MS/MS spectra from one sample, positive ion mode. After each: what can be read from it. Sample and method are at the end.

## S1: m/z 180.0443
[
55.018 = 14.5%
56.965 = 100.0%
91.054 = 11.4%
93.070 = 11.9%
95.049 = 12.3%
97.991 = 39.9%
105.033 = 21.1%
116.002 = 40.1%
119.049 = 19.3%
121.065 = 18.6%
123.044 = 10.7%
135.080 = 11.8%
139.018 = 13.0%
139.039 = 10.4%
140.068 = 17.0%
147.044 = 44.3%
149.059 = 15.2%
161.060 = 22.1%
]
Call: Likely calcium adduct ion: CaC6H10N3O+. This scan alone may not settle the call. Confidence 0.92. Observed at 4.6 min.

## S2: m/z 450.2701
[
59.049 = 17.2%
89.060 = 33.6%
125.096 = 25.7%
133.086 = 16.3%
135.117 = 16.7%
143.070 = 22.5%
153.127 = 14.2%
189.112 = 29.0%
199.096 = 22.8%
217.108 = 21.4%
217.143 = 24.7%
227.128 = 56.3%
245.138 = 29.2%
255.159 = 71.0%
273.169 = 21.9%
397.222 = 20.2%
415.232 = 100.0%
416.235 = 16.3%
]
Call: Tentative composition C21H40NO9+. Observed at 5.0 min.
Peaks:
  59.049 C3H7O+
  89.060 C4H9O2+
  125.096 C8H13O+
  133.086 C6H13O3+
  135.117 C10H15+
  143.070 C7H11O3+
  153.127 C10H17O+
  189.112 C9H17O4+
  199.096 C10H15O4+
  217.108 C10H17O5+
  217.143 C11H21O4+
  227.128 C12H19O4+
  245.138 C12H21O5+
  255.159 C14H23O4+
  273.169 C14H25O5+
  397.222 C21H33O7+ (loss of 2 H2O + NH3)
  415.232 C21H35O8+ (loss of H2O + NH3)

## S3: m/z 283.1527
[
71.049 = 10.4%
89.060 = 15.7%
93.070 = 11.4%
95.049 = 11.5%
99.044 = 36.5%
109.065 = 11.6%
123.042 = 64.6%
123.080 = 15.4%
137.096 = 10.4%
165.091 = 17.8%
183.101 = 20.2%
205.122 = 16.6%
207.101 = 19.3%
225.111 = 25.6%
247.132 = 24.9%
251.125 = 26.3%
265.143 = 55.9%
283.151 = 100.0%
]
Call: Mass differences fit H2O to 265.143, 2 H2O to 247.132, C6H10O4 to 137.096. Fragments with one fitting formula: 137.096 C9H13O+, 123.080 C8H11O+, 109.065 C7H9O+, 99.044 C5H7O2+, 95.049 C6H7O+, 93.070 C7H9+, 89.060 C4H9O2+, 71.049 C4H7O+. Commonly read as 89.060 (polyethylene glycol unit), though other structures fit. Observed at 3.1 min.

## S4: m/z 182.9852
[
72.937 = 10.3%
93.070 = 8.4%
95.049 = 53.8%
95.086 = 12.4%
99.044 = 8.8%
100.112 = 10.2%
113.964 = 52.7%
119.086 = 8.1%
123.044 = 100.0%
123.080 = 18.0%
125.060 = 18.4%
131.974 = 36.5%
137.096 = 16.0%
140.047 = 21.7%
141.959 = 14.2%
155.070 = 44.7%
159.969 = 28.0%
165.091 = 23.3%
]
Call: Likely iron adduct ion: FeC5H7N2O2+. This scan alone may not settle the call. Confidence 0.92. Observed at 3.2 min.

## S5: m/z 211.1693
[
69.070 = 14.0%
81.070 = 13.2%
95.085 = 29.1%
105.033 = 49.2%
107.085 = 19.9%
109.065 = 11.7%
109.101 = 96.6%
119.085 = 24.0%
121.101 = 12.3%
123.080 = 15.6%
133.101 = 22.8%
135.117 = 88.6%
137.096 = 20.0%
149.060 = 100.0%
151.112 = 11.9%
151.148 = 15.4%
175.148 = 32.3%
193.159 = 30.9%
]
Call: Ion C13H23O2+, likely [M+H]+ of C13H22O2; structure open. Confidence 0.98. Observed at 4.0 min.
Peaks:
  69.070 C5H9+
  81.070 C6H9+
  95.085 C7H11+
  107.085 C8H11+
  109.065 C7H9O+
  109.101 C8H13+
  121.101 C9H13+ (loss of C4H10O2)
  123.080 C8H11O+ (loss of C5H12O)
  133.101 C10H13+ (loss of C3H10O2)
  135.117 C10H15+ (loss of C3H8O2)
  137.096 C9H13O+ (loss of C4H10O)
  151.112 C10H15O+ (loss of C3H8O)
  151.148 C11H19+ (loss of C2H4O2)
  175.148 C13H19+ (loss of 2 H2O)
  193.159 C13H21O+ (loss of H2O)

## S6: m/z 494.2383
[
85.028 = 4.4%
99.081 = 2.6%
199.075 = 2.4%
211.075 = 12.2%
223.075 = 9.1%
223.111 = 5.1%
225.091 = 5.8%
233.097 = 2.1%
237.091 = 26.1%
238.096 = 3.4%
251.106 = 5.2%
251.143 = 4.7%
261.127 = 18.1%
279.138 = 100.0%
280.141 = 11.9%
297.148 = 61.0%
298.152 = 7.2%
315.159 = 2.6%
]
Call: Composition C25H36NO9+; not identified further. Confidence 1.00. Observed at 3.1 min.
Peaks:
  85.028 C4H5O2+
  211.075 C14H11O2+
  223.075 C15H11O2+
  223.111 C16H15O+
  225.091 C15H13O2+
  237.091 C16H13O2+
  251.106 C17H15O2+
  251.143 C18H19O+
  261.127 C19H17O+
  297.148 C19H21O3+

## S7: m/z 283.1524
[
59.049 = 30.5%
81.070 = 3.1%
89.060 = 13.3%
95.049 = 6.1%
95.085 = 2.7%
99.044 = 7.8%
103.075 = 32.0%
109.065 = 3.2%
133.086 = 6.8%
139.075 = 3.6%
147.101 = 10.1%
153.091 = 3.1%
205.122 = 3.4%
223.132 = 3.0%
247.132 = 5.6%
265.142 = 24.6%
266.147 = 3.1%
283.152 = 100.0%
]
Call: Mass differences fit H2O to 265.142, 2 H2O to 247.132. Fragments with one fitting formula: 147.101 C7H15O3+, 133.086 C6H13O3+, 109.065 C7H9O+, 103.075 C5H11O2+, 99.044 C5H7O2+, 95.085 C7H11+, 95.049 C6H7O+, 89.060 C4H9O2+, 81.070 C6H9+, 59.049 C3H7O+. Commonly read as 133.086 (polyethylene glycol unit), 89.060 (polyethylene glycol unit), though other structures fit. Observed at 2.9 min.

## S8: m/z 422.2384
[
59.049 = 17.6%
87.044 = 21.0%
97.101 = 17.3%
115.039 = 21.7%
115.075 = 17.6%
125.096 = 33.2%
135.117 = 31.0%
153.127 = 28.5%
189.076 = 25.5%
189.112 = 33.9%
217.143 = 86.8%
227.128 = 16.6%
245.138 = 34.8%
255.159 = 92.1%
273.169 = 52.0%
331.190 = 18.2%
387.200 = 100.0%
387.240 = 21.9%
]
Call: Tentative composition C19H36NO9+. This ion alone may not settle the call. Confidence 0.60. Observed at 4.6 min.
Peaks:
  59.049 C3H7O+
  87.044 C4H7O2+
  97.101 C7H13+
  115.039 C5H7O3+
  115.075 C6H11O2+
  125.096 C8H13O+
  135.117 C10H15+
  153.127 C10H17O+
  189.076 C8H13O5+
  189.112 C9H17O4+
  217.143 C11H21O4+
  227.128 C12H19O4+
  245.138 C12H21O5+
  255.159 C14H23O4+
  273.169 C14H25O5+
  387.200 C19H31O8+ (loss of H2O + NH3)

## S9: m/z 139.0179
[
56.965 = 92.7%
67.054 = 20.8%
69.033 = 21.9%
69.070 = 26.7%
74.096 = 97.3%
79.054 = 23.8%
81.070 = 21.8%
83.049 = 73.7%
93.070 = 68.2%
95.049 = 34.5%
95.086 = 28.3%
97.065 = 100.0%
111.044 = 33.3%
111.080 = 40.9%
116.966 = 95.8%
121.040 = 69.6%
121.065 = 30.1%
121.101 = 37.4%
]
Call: Not annotated. Observed at 4.2 min.

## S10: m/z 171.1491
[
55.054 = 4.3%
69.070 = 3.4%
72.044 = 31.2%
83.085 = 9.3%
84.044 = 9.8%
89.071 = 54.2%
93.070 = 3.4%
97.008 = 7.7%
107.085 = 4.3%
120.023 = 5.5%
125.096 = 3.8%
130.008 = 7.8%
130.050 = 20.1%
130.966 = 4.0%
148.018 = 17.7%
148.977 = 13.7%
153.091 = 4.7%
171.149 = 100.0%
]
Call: Ion C9H19N2O+, likely [M+H]+ of C9H18N2O; structure open. Confidence 0.89. Observed at 4.7 min.
Ranked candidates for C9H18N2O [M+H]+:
  14% 3-Cyclohexyl-1,1-dimethylurea, CN(C)C(=O)NC1CCCCC1
  86% other
Peaks:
  55.054 C4H7+
  69.070 C5H9+
  72.044 C3H6NO+ (loss of C6H13N)
  83.085 C6H11+ (loss of C3H8N2O)
  84.044 C4H6NO+ (loss of C5H13N)
  89.071 C3H9N2O+ (loss of C6H10)
  93.070 C7H9+ (loss of C2H10N2O)
  107.085 C8H11+ (loss of CH8N2O)
  125.096 C8H13O+ (loss of CH6N2)
  171.149 C9H19N2O+ (precursor)

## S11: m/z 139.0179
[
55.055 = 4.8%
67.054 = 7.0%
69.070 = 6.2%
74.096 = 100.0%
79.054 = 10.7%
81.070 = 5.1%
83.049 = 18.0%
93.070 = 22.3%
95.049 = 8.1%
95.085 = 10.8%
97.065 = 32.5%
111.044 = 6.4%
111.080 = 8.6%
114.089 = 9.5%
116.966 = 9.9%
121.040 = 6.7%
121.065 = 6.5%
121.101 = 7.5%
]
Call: No annotation. Observed at 3.4 min.

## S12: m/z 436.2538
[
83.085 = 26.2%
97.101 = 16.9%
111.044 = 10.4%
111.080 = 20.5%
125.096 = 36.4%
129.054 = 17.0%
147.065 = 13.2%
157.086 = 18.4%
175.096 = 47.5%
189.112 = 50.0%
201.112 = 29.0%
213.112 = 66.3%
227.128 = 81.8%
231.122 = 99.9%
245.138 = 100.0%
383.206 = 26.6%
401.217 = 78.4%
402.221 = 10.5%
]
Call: Tentative composition C20H38NO9+. Observed at 4.5 min.
Peaks:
  83.085 C6H11+
  97.101 C7H13+
  111.044 C6H7O2+
  111.080 C7H11O+
  125.096 C8H13O+
  129.054 C6H9O3+
  147.065 C6H11O4+
  157.086 C8H13O3+
  175.096 C8H15O4+
  189.112 C9H17O4+
  201.112 C10H17O4+
  213.112 C11H17O4+
  227.128 C12H19O4+
  231.122 C11H19O5+
  245.138 C12H21O5+
  383.206 C20H31O7+ (loss of 2 H2O + NH3)
  401.217 C20H33O8+ (loss of H2O + NH3)

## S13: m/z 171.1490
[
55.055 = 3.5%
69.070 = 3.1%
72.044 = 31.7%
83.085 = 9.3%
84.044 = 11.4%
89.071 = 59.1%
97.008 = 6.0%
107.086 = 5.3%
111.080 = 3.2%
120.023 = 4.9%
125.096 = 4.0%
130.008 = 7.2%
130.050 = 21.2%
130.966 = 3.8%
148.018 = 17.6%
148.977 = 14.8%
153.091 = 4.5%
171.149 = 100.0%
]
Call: Ion C9H19N2O+, likely [M+H]+ of C9H18N2O; structure open. Confidence 0.89. Observed at 4.9 min.
Ranked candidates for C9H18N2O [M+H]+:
  14% 3-Cyclohexyl-1,1-dimethylurea, CN(C)C(=O)NC1CCCCC1
  86% other
Peaks:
  55.055 C4H7+
  69.070 C5H9+
  72.044 C3H6NO+ (loss of C6H13N)
  83.085 C6H11+ (loss of C3H8N2O)
  84.044 C4H6NO+ (loss of C5H13N)
  89.071 C3H9N2O+ (loss of C6H10)
  107.086 C8H11+ (loss of CH8N2O)
  111.080 C7H11O+ (loss of C2H8N2)
  125.096 C8H13O+ (loss of CH6N2)
  171.149 C9H19N2O+ (precursor)

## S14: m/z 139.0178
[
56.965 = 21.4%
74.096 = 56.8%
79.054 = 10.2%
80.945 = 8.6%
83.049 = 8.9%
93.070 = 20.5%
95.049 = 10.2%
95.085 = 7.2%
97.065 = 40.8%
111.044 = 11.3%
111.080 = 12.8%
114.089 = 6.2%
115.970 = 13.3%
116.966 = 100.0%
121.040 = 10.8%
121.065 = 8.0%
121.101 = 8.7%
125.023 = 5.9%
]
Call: No confident match or formula. Observed at 2.9 min.

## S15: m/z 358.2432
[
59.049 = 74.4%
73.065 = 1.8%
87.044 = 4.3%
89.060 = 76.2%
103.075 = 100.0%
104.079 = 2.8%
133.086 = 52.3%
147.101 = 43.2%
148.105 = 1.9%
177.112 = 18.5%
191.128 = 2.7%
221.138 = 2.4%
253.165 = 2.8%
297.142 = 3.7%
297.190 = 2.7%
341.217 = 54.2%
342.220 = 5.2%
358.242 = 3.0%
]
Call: Likely COCCOCCOCCOCCOCCOCCOCCO (C15H32O8, [M+NH4]+). Class: Organooxygen compounds. Confidence 0.75. Observed at 2.9 min.
Ranked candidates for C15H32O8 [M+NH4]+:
  75% COCCOCCOCCOCCOCCOCCOCCO
  25% other
Peaks:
  59.049 C3H7O+
  87.044 C4H7O2+
  89.060 C4H9O2+
  103.075 C5H11O2+ from *CCOCCOC
  133.086 C6H13O3+
  147.101 C7H15O3+ from *CCOCCOCCOC
  177.112 C8H17O4+
  341.217 C15H33O8+ (loss of NH3)
  358.242 C15H36NO8+ (precursor)

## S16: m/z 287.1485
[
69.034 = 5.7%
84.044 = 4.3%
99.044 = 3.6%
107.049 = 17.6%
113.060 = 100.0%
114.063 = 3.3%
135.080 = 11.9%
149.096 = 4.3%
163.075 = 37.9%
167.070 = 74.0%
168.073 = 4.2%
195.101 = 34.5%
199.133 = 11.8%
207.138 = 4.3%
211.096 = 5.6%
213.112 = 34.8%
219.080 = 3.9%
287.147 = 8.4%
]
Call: Tentative composition C14H23O6+. Confidence 0.64. Observed at 2.9 min.
Ranked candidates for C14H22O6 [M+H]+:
  11% C=C(C)C(=O)OCCOCCOCCOC(=O)C(=C)C
  89% other
Peaks:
  69.034 C4H5O+
  107.049 C7H7O+
  113.060 C6H9O2+
  135.080 C9H11O+
  149.096 C10H13O+
  167.070 C9H11O3+
  195.101 C11H15O3+ (loss of C3H8O3)
  199.133 C11H19O3+ (loss of C3H4O3)
  207.138 C13H19O2+ (loss of CH4O4)
  211.096 C11H15O4+ (loss of C3H8O2)
  213.112 C11H17O4+ (loss of C3H6O2)
  287.147 C14H23O6+ (precursor)

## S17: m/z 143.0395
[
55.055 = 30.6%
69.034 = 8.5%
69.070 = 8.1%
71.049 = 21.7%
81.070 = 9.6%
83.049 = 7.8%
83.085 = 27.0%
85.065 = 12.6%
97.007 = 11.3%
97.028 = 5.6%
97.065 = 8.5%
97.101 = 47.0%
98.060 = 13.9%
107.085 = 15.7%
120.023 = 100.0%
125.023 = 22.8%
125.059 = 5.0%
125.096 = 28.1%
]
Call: Fragments with one fitting formula: 98.060 C5H8NO+, 97.065 C6H9O+, 83.049 C5H7O+, 81.070 C6H9+, 71.049 C4H7O+, 69.070 C5H9+, 69.034 C4H5O+. Observed at 2.9 min.

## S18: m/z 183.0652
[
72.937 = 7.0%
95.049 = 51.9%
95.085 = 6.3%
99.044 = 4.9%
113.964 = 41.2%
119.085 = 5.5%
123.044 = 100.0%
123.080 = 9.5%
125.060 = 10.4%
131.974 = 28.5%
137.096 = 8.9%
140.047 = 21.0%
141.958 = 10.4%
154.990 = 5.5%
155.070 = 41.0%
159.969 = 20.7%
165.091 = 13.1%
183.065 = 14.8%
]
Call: Tentatively Syringaldehyde, COc1cc(C=O)cc(OC)c1O or a related isomer (C9H10O4, [M+H]+). Class: Phenols. Confidence 0.55. Observed at 3.0 min.
Ranked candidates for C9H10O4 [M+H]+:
  19% Syringaldehyde, COc1cc(C=O)cc(OC)c1O
  81% other
Peaks:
  95.049 C6H7O+ (loss of C3H4O3)
  95.085 C7H11+ (loss of C2O4)
  99.044 C5H7O2+ (loss of C4H4O2)
  123.044 C7H7O2+ (loss of C2H4O2)
  125.060 C7H9O2+ (loss of C2H2O2)
  140.047 C7H8O3+•
  155.070 C8H11O3+ (loss of CO)
  183.065 C9H11O4+ (precursor)

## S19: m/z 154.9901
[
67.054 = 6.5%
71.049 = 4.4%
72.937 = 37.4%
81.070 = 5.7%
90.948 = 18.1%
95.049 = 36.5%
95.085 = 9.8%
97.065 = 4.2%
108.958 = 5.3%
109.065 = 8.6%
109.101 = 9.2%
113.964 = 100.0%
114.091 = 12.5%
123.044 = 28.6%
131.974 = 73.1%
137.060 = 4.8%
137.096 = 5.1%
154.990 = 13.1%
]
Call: Likely iron adduct ion: FeC4H7N2O+. Confidence 0.89. Observed at 2.9 min.

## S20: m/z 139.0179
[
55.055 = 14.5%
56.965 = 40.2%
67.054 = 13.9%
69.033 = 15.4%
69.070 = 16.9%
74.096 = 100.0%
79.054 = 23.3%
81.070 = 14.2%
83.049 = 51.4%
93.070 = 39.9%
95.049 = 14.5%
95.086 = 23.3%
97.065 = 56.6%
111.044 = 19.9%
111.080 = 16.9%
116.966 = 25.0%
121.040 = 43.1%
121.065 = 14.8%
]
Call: Fragments with one fitting formula: 55.055 C4H7+. Observed at 4.8 min.

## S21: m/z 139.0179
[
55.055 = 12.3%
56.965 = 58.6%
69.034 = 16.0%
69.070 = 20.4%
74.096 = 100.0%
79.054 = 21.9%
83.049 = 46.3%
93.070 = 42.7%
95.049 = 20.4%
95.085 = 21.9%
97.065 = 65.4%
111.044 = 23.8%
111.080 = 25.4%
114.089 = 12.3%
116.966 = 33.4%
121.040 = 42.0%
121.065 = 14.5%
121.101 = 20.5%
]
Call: Fragments with one fitting formula: 55.055 C4H7+. Observed at 4.6 min.

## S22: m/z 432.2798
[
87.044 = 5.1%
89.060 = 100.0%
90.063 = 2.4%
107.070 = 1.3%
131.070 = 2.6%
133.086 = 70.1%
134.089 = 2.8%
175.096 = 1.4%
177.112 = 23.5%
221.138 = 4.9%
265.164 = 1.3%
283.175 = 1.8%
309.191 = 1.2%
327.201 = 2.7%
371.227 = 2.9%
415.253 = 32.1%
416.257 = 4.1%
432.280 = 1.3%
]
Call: Likely Nonaethylene glycol, OCCOCCOCCOCCOCCOCCOCCOCCOCCO (C18H38O10, [M+NH4]+). Class: Organooxygen compounds. Confidence 0.88. Observed at 2.9 min.
Ranked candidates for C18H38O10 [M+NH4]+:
  88% Nonaethylene glycol, OCCOCCOCCOCCOCCOCCOCCOCCOCCO
  12% other
Peaks:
  87.044 C4H7O2+
  89.060 C4H9O2+ from *CCOCCO
  133.086 C6H13O3+ from *CCOCCOCCO
  177.112 C8H17O4+ from *CCOCCOCCOCCO
  221.138 C10H21O5+ from *CCOCCOCCOCCOCCO
  415.253 C18H39O10+ (loss of NH3)
  432.280 C18H42NO10+ (precursor)

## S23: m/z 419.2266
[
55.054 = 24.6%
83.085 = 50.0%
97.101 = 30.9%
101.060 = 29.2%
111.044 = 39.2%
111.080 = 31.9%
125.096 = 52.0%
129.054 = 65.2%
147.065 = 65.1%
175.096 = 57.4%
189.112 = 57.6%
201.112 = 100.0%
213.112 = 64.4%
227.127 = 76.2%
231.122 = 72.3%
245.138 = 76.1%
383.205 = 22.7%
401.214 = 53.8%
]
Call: Likely magnesium adduct ion: MgC17H36N4O4Cl+. Confidence 0.58. Observed at 4.5 min.

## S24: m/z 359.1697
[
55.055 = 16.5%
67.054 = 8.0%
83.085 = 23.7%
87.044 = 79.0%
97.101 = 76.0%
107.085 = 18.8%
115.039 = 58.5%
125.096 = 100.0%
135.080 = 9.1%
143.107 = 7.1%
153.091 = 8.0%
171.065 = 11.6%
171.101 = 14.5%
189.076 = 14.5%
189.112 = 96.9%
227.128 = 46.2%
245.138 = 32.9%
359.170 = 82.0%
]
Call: Tentative composition C17H27O8+. Confidence 0.68. Observed at 4.0 min.
Peaks:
  55.055 C4H7+
  67.054 C5H7+
  83.085 C6H11+
  87.044 C4H7O2+
  97.101 C7H13+
  107.085 C8H11+
  115.039 C5H7O3+
  125.096 C8H13O+
  135.080 C9H11O+
  143.107 C8H15O2+
  153.091 C9H13O2+
  171.065 C8H11O4+
  171.101 C9H15O3+
  189.076 C8H13O5+
  189.112 C9H17O4+
  227.128 C12H19O4+
  245.138 C12H21O5+
  359.170 C17H27O8+ (precursor)

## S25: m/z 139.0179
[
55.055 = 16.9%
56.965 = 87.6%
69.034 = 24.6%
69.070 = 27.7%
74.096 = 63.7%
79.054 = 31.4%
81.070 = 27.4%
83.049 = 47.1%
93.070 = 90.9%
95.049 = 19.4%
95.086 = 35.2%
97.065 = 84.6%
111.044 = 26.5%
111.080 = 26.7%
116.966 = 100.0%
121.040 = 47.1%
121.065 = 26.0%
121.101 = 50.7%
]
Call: Fragments with one fitting formula: 55.055 C4H7+. Observed at 4.0 min.

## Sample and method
Source given for the study: built environment
MS platform: Q Exactive
This injection: extract: 50% ethanol; surface location: couch_Rarmrest; material: leather surface swab; setting: research building; method: C18 positive ESI Q Exactive Plus
Data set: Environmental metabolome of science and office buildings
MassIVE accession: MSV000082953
